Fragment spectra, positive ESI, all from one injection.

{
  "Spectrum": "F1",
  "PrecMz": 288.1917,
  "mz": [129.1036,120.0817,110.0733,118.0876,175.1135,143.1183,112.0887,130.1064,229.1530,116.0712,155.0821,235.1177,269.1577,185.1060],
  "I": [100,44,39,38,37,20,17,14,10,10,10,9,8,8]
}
Low-mass fragments fit 155.0821 C7H11N2O2+, 116.0712 C5H10NO2+. It comes off at 237 s.

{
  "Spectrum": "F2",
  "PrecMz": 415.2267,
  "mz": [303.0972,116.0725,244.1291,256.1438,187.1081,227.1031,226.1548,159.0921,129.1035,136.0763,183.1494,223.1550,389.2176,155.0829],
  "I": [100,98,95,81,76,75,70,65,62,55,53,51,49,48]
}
Low-mass fragments fit 159.0921 C10H11N2+, 136.0763 C8H10NO+, 129.1035 C6H13N2O+. It comes off at 238 s.

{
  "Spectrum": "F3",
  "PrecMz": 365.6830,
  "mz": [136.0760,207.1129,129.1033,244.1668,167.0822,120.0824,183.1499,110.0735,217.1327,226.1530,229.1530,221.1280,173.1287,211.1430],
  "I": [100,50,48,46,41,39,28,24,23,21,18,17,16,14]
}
Low-mass fragments fit 129.1033 C6H13N2O+. It comes off at 249 s.

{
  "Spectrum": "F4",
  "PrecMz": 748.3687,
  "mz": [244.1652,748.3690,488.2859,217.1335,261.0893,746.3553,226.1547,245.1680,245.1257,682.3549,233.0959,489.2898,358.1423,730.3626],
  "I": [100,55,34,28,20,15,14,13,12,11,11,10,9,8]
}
[M+H]+ of C35H53N7O9S; probably CSCCC(NC(=O)C(N)CCC(=O)O)C(=O)N1CCCC1C(=O)NC(Cc1ccccc1)C(=O)N1CCCC1C(=O)NC(CCCCN)C(=O)O or a near isomer. Class: Polypeptides. (p = 0.77). It comes off at 249 s.
Assigned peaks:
- 217.1335: C13H17N2O+
- 245.1257: C9H17N4O4+
- 261.0893: C14H9N6+
- 682.3549: C34H48N7O8+ (CH6OS lost)
- 730.3626: C35H52N7O8S+ (H2O lost)
- 748.3690: precursor
Candidates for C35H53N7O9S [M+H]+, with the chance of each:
- CSCCC(NC(=O)C(N)CCC(=O)O)C(=O)N1CCCC1C(=O)NC(Cc1ccccc1)C(=O)N1CCCC1C(=O)NC(CCCCN)C(=O)O, p=0.77
- other, p=0.23

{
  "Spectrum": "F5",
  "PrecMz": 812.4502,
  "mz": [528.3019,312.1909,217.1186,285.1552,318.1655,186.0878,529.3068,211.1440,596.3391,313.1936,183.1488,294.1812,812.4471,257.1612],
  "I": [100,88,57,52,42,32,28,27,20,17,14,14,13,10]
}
Ion C36H62N9O12+, likely [M+H]+ of C36H61N9O12; structure open. (p = 0.80). It comes off at 249 s.
Assigned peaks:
- 186.0878: C7H12N3O3+
- 211.1440: C11H19N2O2+
- 217.1186: C9H17N2O4+
- 257.1612: C11H21N4O3+
- 285.1552: C11H25O8+
- 312.1909: C11H22N9O2+
- 812.4471: precursor

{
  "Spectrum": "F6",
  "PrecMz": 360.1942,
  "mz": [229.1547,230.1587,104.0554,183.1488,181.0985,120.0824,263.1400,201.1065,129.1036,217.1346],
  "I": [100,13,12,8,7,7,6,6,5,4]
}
Ion C16H30N3O4S+, likely [M+H]+ of C16H29N3O4S; structure open. (p = 0.91). It comes off at 254 s.
Assigned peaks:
- 129.1036: C6H13N2O+
- 181.0985: C9H13N2O2+ (C7H17NO2S lost)
- 201.1065: C9H17N2OS+ (C7H13NO3 lost)
- 217.1346: C13H17N2O+ (C3H13NO3S lost)
- 229.1547: C11H21N2O3+ (C5H9NOS lost)
- 263.1400: C14H19N2O3+ (C2H11NOS lost)
Candidates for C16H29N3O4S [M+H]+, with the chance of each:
- Met-Pro-Ile, CCC(C)C(NC(=O)C1CCCN1C(=O)C(N)CCSC)C(=O)O, p=0.26
- Met-Pro-Leu, CSCCC(N)C(=O)N1CCCC1C(=O)NC(CC(C)C)C(=O)O, p=0.21
- other, p=0.53

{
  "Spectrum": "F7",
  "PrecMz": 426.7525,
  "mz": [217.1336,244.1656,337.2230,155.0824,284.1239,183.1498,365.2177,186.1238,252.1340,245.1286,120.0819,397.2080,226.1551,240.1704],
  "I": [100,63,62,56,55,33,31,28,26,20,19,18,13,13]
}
Low-mass fragments fit 155.0824 C7H11N2O2+, 120.0819 C8H10N+. It comes off at 254 s.

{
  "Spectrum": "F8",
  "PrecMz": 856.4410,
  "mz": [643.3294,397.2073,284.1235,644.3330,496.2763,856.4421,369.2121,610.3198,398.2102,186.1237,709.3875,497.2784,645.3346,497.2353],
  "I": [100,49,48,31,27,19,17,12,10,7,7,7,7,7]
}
Ion C37H62N9O14+, likely [M+H]+ of C37H61N9O14; structure open. Class: Carboxylic acids and derivatives. (p = 0.85). It comes off at 254 s.
Assigned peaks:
- 186.1237: C8H16N3O2+
- 856.4421: precursor
Candidates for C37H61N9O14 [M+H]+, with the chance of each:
- CCC(C)C(NC(=O)C(CCC(=O)O)NC(=O)CNC(=O)C1CCCN1C(=O)C(NC(=O)C(N)CC(N)=O)C(C)C)C(=O)NC(C(=O)NC(CCC(=O)O)C(=O)O)C(C)C (in silico), p=0.07
- CC(C)CC(NC(=O)C(CCC(=O)O)NC(=O)CNC(=O)C1CCCN1C(=O)C(NC(=O)C(N)CC(N)=O)C(C)C)C(=O)NC(C(=O)NC(CCC(=O)O)C(=O)O)C(C)C (in silico), p=0.04
- other, p=0.89

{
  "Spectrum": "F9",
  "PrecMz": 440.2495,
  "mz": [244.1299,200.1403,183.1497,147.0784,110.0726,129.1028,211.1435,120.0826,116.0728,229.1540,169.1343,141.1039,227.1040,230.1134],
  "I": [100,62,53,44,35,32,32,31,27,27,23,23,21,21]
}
Best ion formula, uncertain: C20H34N5O6+. (p = 0.51). It comes off at 258 s.
Assigned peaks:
- 129.1028: C6H13N2O+
- 169.1343: C9H17N2O+
- 183.1497: C10H19N2O+
- 200.1403: C9H18N3O2+
- 211.1435: C9H17N5O+•
- 227.1040: C10H15N2O4+
- 230.1134: C9H16N3O4+
- 244.1299: C10H18N3O4+ (C10H16N2O2 lost)

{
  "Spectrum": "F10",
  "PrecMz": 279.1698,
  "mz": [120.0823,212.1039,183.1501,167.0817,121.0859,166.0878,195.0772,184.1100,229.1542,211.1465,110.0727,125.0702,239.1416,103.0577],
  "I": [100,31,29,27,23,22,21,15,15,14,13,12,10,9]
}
Ion C15H23N2O3+, likely [M+H]+ of C15H22N2O3; structure open. It comes off at 259 s.

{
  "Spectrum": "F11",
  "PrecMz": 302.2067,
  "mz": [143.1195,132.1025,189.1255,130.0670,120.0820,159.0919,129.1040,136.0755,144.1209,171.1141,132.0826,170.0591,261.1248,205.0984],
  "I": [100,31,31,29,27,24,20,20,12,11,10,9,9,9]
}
Ion formula C14H28N3O4+; adduct and structure open. A better scan would help confirm this. Some main peaks are unassigned, so the spectrum may be mixed. It comes off at 261 s.

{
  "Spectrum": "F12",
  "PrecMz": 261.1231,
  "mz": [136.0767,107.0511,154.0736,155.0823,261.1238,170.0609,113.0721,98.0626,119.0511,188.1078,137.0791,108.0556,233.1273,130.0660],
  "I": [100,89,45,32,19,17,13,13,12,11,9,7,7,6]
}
[M+H]+ of C14H16N2O3; probably cyclo(tyrosyl-prolyl), O=C1NC(Cc2ccc(O)cc2)C(=O)N2CCCC12 or a near isomer. Class: Carboxylic acids and derivatives. (p = 0.83). It comes off at 263 s.
Assigned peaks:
- 113.0721: C5H9N2O+ (C9H8O2 lost)
- 130.0660: C9H8N+ (C5H9NO3 lost)
- 136.0767: C8H10NO+ (C6H7NO2 lost)
- 154.0736: C7H10N2O2+•
- 155.0823: C7H11N2O2+ (C7H6O lost)
- 170.0609: C11H8NO+ (C3H9NO2 lost)
- 188.1078: C12H14NO+ (C2H3NO2 lost)
- 261.1238: precursor
Candidates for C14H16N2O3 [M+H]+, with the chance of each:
- cyclo(tyrosyl-prolyl), O=C1NC(Cc2ccc(O)cc2)C(=O)N2CCCC12, p=0.83
- other, p=0.17

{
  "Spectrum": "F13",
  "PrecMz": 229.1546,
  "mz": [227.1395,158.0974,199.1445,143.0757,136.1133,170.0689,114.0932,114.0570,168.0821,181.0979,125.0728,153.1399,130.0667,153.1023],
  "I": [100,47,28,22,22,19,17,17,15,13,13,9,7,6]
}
Best ion formula, uncertain: C11H21N2O3+. This spectrum alone may not be enough to confirm it. It comes off at 268 s.

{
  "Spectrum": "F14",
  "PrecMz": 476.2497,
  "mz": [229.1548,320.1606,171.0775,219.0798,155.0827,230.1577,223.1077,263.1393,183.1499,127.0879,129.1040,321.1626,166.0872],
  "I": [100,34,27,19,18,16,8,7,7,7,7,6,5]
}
Best ion formula, uncertain: C23H34N5O6+. (p = 0.51). It comes off at 268 s.
Assigned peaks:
- 127.0879: C6H11N2O+
- 155.0827: C7H11N2O2+
- 166.0872: C9H12NO2+
- 171.0775: C7H11N2O3+
- 183.1499: C10H19N2O+
- 219.0798: C14H9N3+•
- 223.1077: C11H15N2O3+
- 229.1548: C11H21N2O3+
- 263.1393: C14H19N2O3+
- 320.1606: C16H22N3O4+ (C7H12N2O2 lost)

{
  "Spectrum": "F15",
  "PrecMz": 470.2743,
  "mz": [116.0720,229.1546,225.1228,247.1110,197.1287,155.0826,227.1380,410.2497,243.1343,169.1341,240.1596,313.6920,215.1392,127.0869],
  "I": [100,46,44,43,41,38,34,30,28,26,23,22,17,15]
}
Low-mass fragments fit 169.1341 C9H17N2O+, 127.0869 C6H11N2O+. It comes off at 270 s.

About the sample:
Acquired on: maXis
Medium: BHI liquid medium
Method: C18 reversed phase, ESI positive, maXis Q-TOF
Run type: medium control
Title: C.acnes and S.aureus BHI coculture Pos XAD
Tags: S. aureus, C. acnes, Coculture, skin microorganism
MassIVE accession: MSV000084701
